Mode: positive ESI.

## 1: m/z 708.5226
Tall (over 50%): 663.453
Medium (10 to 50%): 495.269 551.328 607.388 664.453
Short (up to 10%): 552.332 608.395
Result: Candidate ion formulas, none certain: C37H75NO9P+ 0.44. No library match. RT = 1122 s

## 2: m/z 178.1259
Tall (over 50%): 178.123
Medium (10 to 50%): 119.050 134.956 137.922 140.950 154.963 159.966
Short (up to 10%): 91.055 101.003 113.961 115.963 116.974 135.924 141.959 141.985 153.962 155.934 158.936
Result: No confident formula. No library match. RT = 1192 s

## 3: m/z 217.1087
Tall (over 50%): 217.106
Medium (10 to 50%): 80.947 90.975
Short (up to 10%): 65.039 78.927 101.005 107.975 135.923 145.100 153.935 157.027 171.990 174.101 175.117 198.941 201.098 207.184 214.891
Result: Mass differences fit HNCO to 174.101. Low-mass fragments fit 65.039 C5H5+. No confident formula. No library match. RT = 1191 s

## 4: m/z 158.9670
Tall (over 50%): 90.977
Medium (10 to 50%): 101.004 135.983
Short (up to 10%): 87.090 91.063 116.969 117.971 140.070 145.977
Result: Likely inorganic or metal-containing ion. A better scan would help confirm this. Estimated probability 0.51. RT = 1190 s

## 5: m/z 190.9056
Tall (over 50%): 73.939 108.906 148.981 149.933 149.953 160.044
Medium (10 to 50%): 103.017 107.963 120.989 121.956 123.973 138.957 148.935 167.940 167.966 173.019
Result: Likely inorganic or metal-containing ion. A better scan would help confirm this. Estimated probability 0.50. RT = 1185 s

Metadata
MS platform: Maxis II HD Bruker q-TOF
Sample metadata: method: filtering window 2 Da; material: NIH natural products library plate 15
Dataset: Filtering window from 0.5 to 10 Da - NIH natural products plate 15
